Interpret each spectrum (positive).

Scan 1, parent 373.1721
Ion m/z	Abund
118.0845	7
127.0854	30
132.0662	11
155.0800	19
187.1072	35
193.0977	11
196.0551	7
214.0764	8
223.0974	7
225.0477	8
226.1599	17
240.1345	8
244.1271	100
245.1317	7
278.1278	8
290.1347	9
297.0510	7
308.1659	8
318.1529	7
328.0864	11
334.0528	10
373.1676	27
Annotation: Neutral losses: C5H7NO3 to 244.1271. Low-mass fragments fit 118.0845 C5H12NO2+. Eluted at 48 s.

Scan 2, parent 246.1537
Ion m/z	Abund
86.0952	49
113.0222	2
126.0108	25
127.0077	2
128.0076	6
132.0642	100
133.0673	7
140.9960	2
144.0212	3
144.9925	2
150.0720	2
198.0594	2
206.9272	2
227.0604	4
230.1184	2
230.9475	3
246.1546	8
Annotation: Low-mass fragments fit 86.0952 C5H12N+. Often a marker: 86.0952 (leucine or isoleucine immonium); isomers are possible. Eluted at 51 s.

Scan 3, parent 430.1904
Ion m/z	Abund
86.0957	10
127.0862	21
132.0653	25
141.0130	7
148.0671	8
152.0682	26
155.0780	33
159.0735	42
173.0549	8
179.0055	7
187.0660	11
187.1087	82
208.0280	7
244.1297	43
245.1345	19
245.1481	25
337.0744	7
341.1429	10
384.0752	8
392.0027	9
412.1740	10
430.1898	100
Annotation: Neutral losses: H2O to 412.1740. Low-mass fragments fit 86.0957 C5H12N+. Eluted at 61 s.

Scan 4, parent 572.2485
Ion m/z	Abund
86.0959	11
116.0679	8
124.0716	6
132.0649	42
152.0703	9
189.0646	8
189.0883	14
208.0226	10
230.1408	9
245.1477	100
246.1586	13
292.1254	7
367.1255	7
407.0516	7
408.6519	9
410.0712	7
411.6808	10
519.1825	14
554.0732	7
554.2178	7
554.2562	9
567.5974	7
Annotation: Low-mass fragments fit 116.0679 C5H10NO2+, 86.0959 C5H12N+. Eluted at 62 s.

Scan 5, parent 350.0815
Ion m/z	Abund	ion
120.0777	12	C6H11NNa+
140.0163	6	C2H6NO6+
142.0891	5
152.0747	8
153.0770	6
155.0982	4
166.0326	4	C4H8NO6+
166.0841	18
169.0086	4	C5H6NaO5+
174.0526	28
187.1066	8	C11H16NaO+
192.0605	6	C8H11NNaO3+
193.0668	4
199.0236	6	C8H7O6+
266.9240	7
271.0724	9
285.0580	4
295.9678	6
328.0499	5
330.1554	4
337.0948	5
350.0829	100	C14H17NNaO8+ precursor
Annotation: Best ion formula, uncertain: C14H17NNaO8+. This ion alone may not settle the call. Eluted at 63 s.

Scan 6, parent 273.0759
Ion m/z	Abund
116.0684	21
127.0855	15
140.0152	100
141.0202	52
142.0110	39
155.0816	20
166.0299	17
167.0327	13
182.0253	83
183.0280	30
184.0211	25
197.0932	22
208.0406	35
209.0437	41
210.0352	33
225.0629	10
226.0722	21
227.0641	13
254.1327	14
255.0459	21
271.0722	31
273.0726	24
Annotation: Low-mass fragments fit 116.0684 C5H10NO2+. Eluted at 79 s.

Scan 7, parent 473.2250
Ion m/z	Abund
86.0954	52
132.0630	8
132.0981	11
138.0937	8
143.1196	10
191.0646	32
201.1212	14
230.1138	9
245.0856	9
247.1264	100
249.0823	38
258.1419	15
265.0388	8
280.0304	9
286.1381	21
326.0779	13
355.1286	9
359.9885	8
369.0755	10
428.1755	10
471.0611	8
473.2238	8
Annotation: Low-mass fragments fit 132.0630 C5H10NO3+, 86.0954 C5H12N+. Often a marker: 86.0954 (leucine or isoleucine immonium); isomers are possible. Eluted at 101 s.

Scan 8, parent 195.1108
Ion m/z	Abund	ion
89.0582	100
90.0616	7
98.9883	6
107.0674	6
114.9314	9
121.0284	6	C7H5O2+ loss of C3H10N2
133.0834	30
135.0392	12
148.0962	5
151.0900	9
152.9727	5
172.9982	6
175.1120	6
Annotation: Best ion formula, uncertain: C10H15N2O2+. This scan alone may not settle the call. Eluted at 108 s.
Structure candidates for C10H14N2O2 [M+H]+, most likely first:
- O=C1C2CCCN2C(=O)C2CCCN12 (0.12)
- not listed (0.88)

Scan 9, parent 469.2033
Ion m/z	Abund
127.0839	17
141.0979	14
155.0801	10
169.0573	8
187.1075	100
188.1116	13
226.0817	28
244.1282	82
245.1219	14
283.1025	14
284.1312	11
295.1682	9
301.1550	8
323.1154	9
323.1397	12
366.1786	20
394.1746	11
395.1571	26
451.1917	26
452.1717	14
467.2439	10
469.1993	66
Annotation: Neutral losses: NH3 to 452.1717, H2O to 451.1917. Eluted at 116 s.

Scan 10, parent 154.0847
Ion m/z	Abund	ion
126.0903	100	C7H12NO+ loss of CO
127.0932	5
154.0843	12	C8H12NO2+ precursor
Annotation: Best ion formula, uncertain: C8H12NO2+. This scan alone may not settle the call. Eluted at 125 s.

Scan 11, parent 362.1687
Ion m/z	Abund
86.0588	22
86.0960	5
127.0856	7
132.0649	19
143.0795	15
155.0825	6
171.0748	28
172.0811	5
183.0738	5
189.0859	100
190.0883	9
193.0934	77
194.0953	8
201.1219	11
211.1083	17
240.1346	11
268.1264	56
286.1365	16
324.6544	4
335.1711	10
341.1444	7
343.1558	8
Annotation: Low-mass fragments fit 86.0960 C5H12N+, 86.0588 C4H8NO+. Candidate ion formulas, none certain: C18H24N3O5+ 0.08. Eluted at 127 s.

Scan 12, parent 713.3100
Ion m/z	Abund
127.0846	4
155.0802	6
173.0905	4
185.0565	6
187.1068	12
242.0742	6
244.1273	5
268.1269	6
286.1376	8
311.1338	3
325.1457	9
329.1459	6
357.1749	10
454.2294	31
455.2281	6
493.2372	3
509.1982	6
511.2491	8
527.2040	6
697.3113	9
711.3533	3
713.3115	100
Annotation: Not annotated. Eluted at 127 s.

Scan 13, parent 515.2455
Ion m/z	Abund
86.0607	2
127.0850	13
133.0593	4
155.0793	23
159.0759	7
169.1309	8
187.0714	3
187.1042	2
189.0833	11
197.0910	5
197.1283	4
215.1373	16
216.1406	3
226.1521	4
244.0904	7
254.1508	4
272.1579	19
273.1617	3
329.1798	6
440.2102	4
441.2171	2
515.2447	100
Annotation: Neutral losses: C2H5NO2 to 440.2102. Low-mass fragments fit 86.0607 C4H8NO+. Candidate ion formulas, none certain: C20H39N2O13+ 0.22. Eluted at 129 s.

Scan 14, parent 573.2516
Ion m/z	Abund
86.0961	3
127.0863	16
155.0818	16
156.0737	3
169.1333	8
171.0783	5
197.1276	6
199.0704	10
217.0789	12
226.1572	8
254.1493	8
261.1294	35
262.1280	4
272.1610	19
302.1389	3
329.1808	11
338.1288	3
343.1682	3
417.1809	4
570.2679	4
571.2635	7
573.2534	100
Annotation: Low-mass fragments fit 86.0961 C5H12N+. Candidate ion formulas, none certain: C28H37N4O9+ 0.23. Eluted at 131 s.

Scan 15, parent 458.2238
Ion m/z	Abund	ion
127.0848	12	C6H11N2O+
141.0641	4	C6H9N2O2+
155.0798	11	C7H11N2O2+
159.0756	5	C6H11N2O3+
169.0031	2
187.0716	4	C7H11N2O4+
205.0980	2
215.1369	54	C10H19N2O3+
216.1412	6
244.0909	3	C9H14N3O5+
254.1531	2
255.1336	2
272.1591	33	C12H22N3O4+
273.1621	3
276.0783	2	C9H14N3O7+
313.1497	2
341.1420	2
367.1993	3	C17H27N4O5+ loss of C2H5NO3
412.2195	2
440.2122	6	C19H30N5O7+ loss of H2O
456.2388	2
458.2230	100	C19H32N5O8+ precursor
Annotation: Best ion formula, uncertain: C19H32N5O8+. Class: Polypeptides. Eluted at 132 s.

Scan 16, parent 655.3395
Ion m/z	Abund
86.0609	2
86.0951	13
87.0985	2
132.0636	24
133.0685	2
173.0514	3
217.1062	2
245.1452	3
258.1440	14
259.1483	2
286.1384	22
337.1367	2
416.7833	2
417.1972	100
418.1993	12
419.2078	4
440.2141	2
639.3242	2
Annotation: Low-mass fragments fit 132.0636 C5H10NO3+, 86.0951 C5H12N+. Eluted at 132 s.

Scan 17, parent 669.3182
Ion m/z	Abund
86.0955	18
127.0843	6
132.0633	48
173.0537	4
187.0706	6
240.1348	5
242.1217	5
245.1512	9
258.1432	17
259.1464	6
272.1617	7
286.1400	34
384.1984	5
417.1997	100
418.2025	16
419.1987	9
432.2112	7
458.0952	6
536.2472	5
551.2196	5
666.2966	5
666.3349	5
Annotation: Low-mass fragments fit 132.0633 C5H10NO3+, 86.0955 C5H12N+. Often a marker: 86.0955 (leucine or isoleucine immonium); isomers are possible. Eluted at 133 s.

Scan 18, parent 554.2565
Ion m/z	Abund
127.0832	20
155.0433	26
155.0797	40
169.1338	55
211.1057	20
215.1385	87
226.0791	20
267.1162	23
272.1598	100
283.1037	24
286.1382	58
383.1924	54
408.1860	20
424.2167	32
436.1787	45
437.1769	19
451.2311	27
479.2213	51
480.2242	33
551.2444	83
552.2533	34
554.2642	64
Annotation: Neutral losses: C2H5NO2 to 479.2213. Eluted at 136 s.

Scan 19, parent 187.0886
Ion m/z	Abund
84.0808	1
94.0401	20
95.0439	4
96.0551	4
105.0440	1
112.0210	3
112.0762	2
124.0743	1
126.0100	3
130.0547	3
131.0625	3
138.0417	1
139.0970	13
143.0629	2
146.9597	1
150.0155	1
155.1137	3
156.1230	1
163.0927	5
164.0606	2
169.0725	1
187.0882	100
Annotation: Candidate ion formulas, none certain: C8H15N2OS+ 0.14. Eluted at 140 s.

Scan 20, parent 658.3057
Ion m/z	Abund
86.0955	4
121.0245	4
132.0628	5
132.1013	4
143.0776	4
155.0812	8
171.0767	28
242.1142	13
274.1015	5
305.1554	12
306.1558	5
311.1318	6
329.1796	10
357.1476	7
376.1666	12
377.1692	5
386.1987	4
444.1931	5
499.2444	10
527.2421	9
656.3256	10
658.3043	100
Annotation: Low-mass fragments fit 132.0628 C5H10NO3+, 86.0955 C5H12N+. Eluted at 140 s.

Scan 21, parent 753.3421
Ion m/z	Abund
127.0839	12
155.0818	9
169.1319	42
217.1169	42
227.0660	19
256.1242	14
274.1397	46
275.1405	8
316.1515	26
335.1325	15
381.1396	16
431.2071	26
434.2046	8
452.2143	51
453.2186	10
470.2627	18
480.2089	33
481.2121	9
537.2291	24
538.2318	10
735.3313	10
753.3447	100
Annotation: Neutral losses: H2O to 735.3313. Eluted at 149 s.

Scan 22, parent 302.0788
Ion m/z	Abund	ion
79.0170	4	C5H3O+
100.0980	19
101.0920	4
125.0217	81	C6H5O3+ (*Cc1ccc(C(=O)O)o1)
126.0258	5
128.0853	7
131.0617	100	C5H11N2S+
132.0669	12
161.0645	11
183.0754	13	C8H11N2O3+
185.0236	7
202.0507	6
212.0799	58
213.0826	8
214.0788	9	C8H12N3O4+ loss of C3H4OS
233.0706	5
256.0884	6	C10H14N3O5+ loss of CH2S
268.0788	8
277.1122	4
284.1797	5
285.0737	6
302.0783	94	C11H16N3O5S+ precursor
Annotation: [M+H]+ of C11H15N3O5S, probably CNC(=C[N+](=O)[O-])NCCSCc1ccc(C(=O)O)o1. Class: Furans. Eluted at 155 s.
Structure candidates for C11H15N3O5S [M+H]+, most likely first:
- CNC(=C[N+](=O)[O-])NCCSCc1ccc(C(=O)O)o1 (0.71)
- not listed (0.29)

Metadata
Source: Homo sapiens
Mass spectrometer: maXis impact HD
Preparation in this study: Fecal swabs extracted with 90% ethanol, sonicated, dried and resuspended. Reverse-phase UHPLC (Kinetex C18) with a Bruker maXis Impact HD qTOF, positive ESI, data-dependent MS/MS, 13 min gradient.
Material: stool (fecal swab)
Extract: 90% ethanol-water
Method: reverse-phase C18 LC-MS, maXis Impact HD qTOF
Project: American Gut Phase 1 - Metabolomics
Tags: human, stool, fecal, metabolome
